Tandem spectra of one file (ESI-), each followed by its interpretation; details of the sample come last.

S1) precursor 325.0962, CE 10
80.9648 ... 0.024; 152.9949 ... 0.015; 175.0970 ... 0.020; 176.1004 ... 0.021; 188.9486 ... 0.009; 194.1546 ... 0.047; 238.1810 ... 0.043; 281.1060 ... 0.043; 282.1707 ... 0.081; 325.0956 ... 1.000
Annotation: The ion is C12H21O8S-. A better scan would help confirm this.

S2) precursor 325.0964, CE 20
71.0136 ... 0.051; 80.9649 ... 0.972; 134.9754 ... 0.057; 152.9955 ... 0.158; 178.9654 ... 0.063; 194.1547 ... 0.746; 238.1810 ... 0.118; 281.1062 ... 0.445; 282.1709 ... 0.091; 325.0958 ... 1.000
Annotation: Precursor loses CO2 to 281.1062. By mass alone: 71.0136 C3H3O2-.

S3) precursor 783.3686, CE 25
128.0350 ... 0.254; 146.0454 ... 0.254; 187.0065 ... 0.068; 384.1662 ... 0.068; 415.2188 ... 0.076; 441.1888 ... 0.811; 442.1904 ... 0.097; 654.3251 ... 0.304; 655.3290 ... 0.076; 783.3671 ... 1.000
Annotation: Precursor loses C5H7NO3 to 654.3251. By mass alone: 128.0350 C5H6NO3-.

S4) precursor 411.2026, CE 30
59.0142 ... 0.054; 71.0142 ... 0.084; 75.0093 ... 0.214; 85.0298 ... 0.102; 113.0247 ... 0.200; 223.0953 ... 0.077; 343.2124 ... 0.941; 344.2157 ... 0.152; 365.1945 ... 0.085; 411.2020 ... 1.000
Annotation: Best ion formula, uncertain: C21H31O8-.
Peak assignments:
  59.0142: C2H3O2-
  71.0142: C3H3O2-
  75.0093: C2H3O3-
  85.0298: C4H5O2-
  113.0247: C5H5O3-
  411.2020: precursor

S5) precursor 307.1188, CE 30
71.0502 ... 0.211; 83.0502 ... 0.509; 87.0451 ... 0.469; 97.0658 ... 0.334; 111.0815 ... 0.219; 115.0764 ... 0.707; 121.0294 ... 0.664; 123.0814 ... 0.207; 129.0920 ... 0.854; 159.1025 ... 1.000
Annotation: [M-H]- of C16H20O6; a weak lead is Mono-(2-ethyl-5-carboxypentyl) phthalate, CCC(CCCC(=O)O)COC(=O)c1ccccc1C(=O)O or something close to it. Class: Benzene and substituted derivatives.
Peak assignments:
  71.0502: C4H7O-
  83.0502: C5H7O-
  87.0451: C4H7O2-
  97.0658: C6H9O-
  111.0815: C7H11O-
  115.0764: C6H11O2-
  121.0294: C7H5O2-
  123.0814: C8H11O-
  129.0920: C7H13O2-
  159.1025: C8H15O3-

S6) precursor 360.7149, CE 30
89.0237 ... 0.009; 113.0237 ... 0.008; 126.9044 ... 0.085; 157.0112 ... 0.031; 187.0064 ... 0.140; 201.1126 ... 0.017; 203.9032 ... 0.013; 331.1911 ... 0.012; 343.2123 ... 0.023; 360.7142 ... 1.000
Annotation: By mass alone: 113.0237 C5H5O3-, 89.0237 C3H5O3-.

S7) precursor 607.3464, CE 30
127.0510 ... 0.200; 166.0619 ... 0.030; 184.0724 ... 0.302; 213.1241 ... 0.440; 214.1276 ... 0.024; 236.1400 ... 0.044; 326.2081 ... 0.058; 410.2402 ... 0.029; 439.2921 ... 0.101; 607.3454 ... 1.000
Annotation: Candidate ion formulas, none certain: C29H47N6O8- 0.47. By mass alone: 127.0510 C5H7N2O2-.

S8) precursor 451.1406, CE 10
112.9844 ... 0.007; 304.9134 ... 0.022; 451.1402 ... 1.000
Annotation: Best ion formula, uncertain: C20H28NaO8S-. Another ion of the same compound would help confirm this.

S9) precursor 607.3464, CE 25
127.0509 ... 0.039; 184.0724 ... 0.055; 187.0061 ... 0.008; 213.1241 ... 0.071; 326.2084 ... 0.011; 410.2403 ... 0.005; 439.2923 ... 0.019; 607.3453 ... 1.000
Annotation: Candidate ion formulas, none certain: C29H47N6O8- 0.28. By mass alone: 127.0509 C5H7N2O2-.

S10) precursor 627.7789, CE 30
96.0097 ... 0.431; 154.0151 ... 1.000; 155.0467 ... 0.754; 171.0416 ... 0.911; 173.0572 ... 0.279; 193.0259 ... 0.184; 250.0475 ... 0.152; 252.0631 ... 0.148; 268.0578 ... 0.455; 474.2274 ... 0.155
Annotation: Unassigned.

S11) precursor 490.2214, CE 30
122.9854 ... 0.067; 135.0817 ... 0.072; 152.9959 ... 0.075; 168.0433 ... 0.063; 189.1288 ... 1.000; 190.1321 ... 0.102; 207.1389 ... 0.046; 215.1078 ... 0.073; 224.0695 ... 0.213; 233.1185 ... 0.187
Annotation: Candidate ion formulas, none certain: C22H37NO9P- 0.76. Top candidate: [M-H]- of C22H38NO9P. If C22H37NO9P-: fragments: 233.1185 C14H17O3-, 224.0695 C7H15NO5P-, 215.1078 C14H15O2-, 207.1389 C13H19O2-, 189.1288 C13H17O-, 168.0433 C4H11NO4P-, 152.9959 C3H6O5P-, 135.0817 C9H11O-, 122.9854 C2H4O4P-.

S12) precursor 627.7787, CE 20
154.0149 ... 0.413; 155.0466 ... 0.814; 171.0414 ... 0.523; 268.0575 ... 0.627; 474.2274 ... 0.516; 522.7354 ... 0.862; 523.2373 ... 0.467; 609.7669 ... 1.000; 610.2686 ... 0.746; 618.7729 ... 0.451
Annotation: Precursor loses H2O to 609.7669. By mass alone: 171.0414 C6H7N2O4-, 154.0149 C6H4NO4-.

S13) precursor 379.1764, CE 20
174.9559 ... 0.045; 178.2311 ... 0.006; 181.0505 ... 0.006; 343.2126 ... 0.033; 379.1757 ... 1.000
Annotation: Best ion formula, uncertain: C20H27O7-. A better scan would help confirm this.

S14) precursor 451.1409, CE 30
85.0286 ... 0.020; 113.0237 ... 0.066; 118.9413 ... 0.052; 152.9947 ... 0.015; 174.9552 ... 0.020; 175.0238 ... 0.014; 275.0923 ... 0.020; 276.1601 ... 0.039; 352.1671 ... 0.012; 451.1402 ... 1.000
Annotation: C20H28NaO8S-; most likely C20H30O8S as [M+Na-2H]-. No structure assigned. Another ion of the same compound would help confirm this.
Peak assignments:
  85.0286: C4H5O2-
  113.0237: C5H5O3-
  174.9552: CH3O8S-
  175.0238: C6H7O6-
  451.1402: precursor

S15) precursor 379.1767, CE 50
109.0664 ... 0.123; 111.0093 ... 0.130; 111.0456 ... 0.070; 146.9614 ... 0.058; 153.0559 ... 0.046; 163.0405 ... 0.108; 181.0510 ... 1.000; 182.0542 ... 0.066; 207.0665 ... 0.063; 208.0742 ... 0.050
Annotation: Best ion formula, uncertain: C20H27O7-.
Structure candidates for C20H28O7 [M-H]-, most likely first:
  C=C(C)C(=O)OC1C(=O)OC2C3OC4(CCC(C(C)(C)C)CC4)OC3OC12 0.19
  something else 0.81
Peak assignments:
  109.0664: C7H9O-
  111.0093: C5H3O3-
  111.0456: C6H7O2-
  153.0559: C8H9O3-
  163.0405: C9H7O3-
  181.0510: C9H9O4-
  207.0665: C11H11O4-

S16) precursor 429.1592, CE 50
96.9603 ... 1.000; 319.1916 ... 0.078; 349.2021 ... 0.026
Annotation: C20H29O8S-; most likely C20H30O8S as [M-H]-. No structure assigned.
Structure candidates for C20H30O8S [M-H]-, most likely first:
  CC1=C(CC=C2C(=O)OCC2O)C2(C)CCC(O)C(C)(COS(=O)(=O)O)C2CC1 0.18
  CC12CCC3C(C)(COS(=O)(=O)O)C(O)CCC3(C)C1CC(C1=CCOC1=O)O2 0.03
  something else 0.79
Peak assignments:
  96.9603: HO4S-
  319.1916: C19H27O4-

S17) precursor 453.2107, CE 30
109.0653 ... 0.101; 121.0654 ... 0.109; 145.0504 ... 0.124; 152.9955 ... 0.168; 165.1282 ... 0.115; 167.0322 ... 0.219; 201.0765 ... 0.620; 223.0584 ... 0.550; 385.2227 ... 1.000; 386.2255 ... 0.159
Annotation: By mass alone: 165.1282 C11H17O-, 145.0504 C6H9O4-, 121.0654 C8H9O-.

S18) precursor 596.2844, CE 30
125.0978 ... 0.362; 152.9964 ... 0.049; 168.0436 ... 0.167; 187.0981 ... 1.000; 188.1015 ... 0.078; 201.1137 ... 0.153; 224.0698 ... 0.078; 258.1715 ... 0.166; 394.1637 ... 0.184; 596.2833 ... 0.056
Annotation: Tentatively the lipid PC 18:2;O4 (C26H48NO12P, [M-H]-).
Peak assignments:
  125.0978: C8H13O-
  152.9964: C3H6O5P-
  168.0436: C4H11NO4P-
  187.0981: C9H15O4-
  201.1137: C10H17O4-
  224.0698: C7H15NO5P-
  258.1715: C13H24NO4-
  394.1637: C16H29NO8P-
  596.2833: precursor

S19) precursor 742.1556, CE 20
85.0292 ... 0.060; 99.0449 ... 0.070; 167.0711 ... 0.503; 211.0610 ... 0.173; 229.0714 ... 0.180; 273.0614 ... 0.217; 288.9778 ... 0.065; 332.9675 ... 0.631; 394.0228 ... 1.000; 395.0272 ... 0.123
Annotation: By mass alone: 99.0449 C5H7O2-, 85.0292 C4H5O2-.

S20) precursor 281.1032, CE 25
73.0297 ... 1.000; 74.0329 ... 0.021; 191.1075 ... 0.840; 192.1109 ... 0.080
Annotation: Likely Ibuprofen carboxy acid, CC(Cc1ccc(C(C)C(=O)O)cc1)C(=O)O (C13H16O4, [M+HCOO]-).
Structure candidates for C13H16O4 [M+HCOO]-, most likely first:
  Ibuprofen carboxy acid, CC(Cc1ccc(C(C)C(=O)O)cc1)C(=O)O 0.83
  something else 0.17
Peak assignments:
  73.0297: C3H5O2-
  191.1075: C12H15O2- loss of C2H2O4

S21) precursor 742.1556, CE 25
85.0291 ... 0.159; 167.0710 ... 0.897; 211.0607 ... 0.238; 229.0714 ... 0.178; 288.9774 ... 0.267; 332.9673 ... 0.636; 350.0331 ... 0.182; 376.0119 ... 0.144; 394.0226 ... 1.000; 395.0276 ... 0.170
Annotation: By mass alone: 85.0291 C4H5O2-.

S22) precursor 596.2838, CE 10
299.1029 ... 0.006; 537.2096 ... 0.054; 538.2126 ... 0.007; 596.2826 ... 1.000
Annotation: Tentatively the lipid PC 18:2;O4 (C26H48NO12P, [M-H]-). A better scan would help confirm this.
Peak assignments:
  537.2096: C23H38O12P- loss of C3H9N
  596.2826: precursor

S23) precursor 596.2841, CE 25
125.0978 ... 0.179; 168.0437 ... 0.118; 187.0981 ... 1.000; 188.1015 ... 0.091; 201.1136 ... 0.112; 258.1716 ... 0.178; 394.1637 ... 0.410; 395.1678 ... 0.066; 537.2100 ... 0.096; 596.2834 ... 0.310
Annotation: Tentatively the lipid PC 18:2;O4 (C26H48NO12P, [M-H]-).
Peak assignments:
  125.0978: C8H13O-
  168.0437: C4H11NO4P-
  187.0981: C9H15O4-
  201.1136: C10H17O4-
  258.1716: C13H24NO4-
  394.1637: C16H29NO8P-
  537.2100: C23H38O12P- loss of C3H9N
  596.2834: precursor

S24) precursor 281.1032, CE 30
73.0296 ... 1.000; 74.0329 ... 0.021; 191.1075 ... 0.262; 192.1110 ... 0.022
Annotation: Likely Ibuprofen carboxy acid, CC(Cc1ccc(C(C)C(=O)O)cc1)C(=O)O (C13H16O4, [M+HCOO]-).
Structure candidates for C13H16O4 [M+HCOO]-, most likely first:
  Ibuprofen carboxy acid, CC(Cc1ccc(C(C)C(=O)O)cc1)C(=O)O 0.83
  something else 0.17
Peak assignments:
  73.0296: C3H5O2-
  191.1075: C12H15O2- loss of C2H2O4

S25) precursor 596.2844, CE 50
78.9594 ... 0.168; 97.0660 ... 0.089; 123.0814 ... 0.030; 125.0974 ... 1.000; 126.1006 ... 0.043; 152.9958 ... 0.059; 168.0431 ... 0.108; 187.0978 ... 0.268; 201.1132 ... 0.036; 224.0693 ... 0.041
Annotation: Tentatively the lipid PC 18:2;O4 (C26H48NO12P, [M-H]-).
Peak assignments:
  78.9594: O3P-
  97.0660: C6H9O-
  125.0974: C8H13O-
  152.9958: C3H6O5P-
  168.0431: C4H11NO4P-
  187.0978: C9H15O4-
  224.0693: C7H15NO5P-

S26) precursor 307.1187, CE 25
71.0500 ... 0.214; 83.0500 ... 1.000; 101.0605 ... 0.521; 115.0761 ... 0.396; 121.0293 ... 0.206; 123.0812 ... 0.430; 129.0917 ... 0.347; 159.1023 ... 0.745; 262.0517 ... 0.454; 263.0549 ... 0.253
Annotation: [M-H]- of C16H20O6; a weak lead is Mono-(2-ethyl-5-carboxypentyl) phthalate, CCC(CCCC(=O)O)COC(=O)c1ccccc1C(=O)O or something close to it. Class: Benzene and substituted derivatives.
Peak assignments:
  71.0500: C4H7O-
  83.0500: C5H7O-
  101.0605: C5H9O2-
  115.0761: C6H11O2-
  121.0293: C7H5O2-
  123.0812: C8H11O-
  129.0917: C7H13O2-
  159.1023: C8H15O3-
  263.0549: C13H11O6- loss of C3H8

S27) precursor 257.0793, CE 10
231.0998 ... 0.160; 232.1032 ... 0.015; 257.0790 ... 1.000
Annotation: The ion is C13H14NaO4-. Another ion of the same compound would help confirm this.

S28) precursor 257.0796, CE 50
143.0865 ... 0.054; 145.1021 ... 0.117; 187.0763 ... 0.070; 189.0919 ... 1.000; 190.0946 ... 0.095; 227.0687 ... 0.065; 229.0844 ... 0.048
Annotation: [M+Na-2H]- of C13H16O4; a weak lead is Ibuprofen carboxy acid, CC(Cc1ccc(C(C)C(=O)O)cc1)C(=O)O or something close to it. Another ion of the same compound would help confirm this.
Peak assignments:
  143.0865: C11H11-
  145.1021: C11H13-
  187.0763: C12H11O2- loss of CH3NaO2
  189.0919: C12H13O2- loss of CHNaO2
  227.0687: C12H12NaO3- loss of CH2O
  229.0844: C12H14NaO3- loss of CO

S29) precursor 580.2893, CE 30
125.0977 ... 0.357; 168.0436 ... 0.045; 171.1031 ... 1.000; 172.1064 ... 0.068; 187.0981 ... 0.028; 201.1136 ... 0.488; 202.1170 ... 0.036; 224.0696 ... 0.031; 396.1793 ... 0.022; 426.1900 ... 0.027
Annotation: Best ion formula, uncertain: C26H47NO11P-.
Peak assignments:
  125.0977: C8H13O-
  168.0436: C4H11NO4P-
  171.1031: C9H15O3-
  201.1136: C10H17O4-

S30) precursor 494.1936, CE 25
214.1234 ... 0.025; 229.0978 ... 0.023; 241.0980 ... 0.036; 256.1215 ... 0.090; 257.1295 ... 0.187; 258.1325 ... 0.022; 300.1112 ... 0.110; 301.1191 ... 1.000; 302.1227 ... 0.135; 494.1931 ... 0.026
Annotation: Best ion formula, uncertain: C26H28N3O7-.
Peak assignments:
  257.1295: C15H17N2O2-
  300.1112: C16H16N2O4-•
  301.1191: C16H17N2O4-
  494.1931: precursor

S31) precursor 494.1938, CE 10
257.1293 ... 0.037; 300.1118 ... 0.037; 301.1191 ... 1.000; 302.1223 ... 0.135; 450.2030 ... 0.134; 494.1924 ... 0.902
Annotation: Best ion formula, uncertain: C26H28N3O7-. A better scan would help confirm this.
Peak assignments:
  301.1191: C16H17N2O4-
  450.2030: C25H28N3O5- loss of CO2
  494.1924: precursor

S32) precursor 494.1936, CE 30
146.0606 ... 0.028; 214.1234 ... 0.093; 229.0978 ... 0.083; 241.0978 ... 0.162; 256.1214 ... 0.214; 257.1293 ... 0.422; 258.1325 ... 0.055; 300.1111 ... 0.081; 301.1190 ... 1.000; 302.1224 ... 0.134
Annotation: Best ion formula, uncertain: C26H28N3O7-.
Peak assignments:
  214.1234: C14H16NO-
  229.0978: C13H13N2O2-
  241.0978: C14H13N2O2-
  256.1214: C15H16N2O2-•
  257.1293: C15H17N2O2-
  301.1190: C16H17N2O4-

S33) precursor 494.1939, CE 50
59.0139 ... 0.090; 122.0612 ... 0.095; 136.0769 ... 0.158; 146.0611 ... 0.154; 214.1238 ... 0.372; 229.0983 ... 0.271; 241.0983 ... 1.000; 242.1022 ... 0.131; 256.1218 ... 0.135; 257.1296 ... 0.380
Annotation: Best ion formula, uncertain: C26H28N3O7-.
Peak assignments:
  59.0139: C2H3O2-
  122.0612: C7H8NO-
  136.0769: C8H10NO-
  146.0611: C9H8NO-
  214.1238: C14H16NO-
  229.0983: C13H13N2O2-
  241.0983: C14H13N2O2-
  256.1218: C15H16N2O2-•
  257.1296: C15H17N2O2-

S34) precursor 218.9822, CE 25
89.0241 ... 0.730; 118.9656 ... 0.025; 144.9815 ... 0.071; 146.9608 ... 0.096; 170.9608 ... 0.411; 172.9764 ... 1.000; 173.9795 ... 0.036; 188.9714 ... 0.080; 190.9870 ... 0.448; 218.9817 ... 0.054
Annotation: Reads as inorganic or metal-containing ion.

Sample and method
Species named by the depositors: Homo sapiens
Data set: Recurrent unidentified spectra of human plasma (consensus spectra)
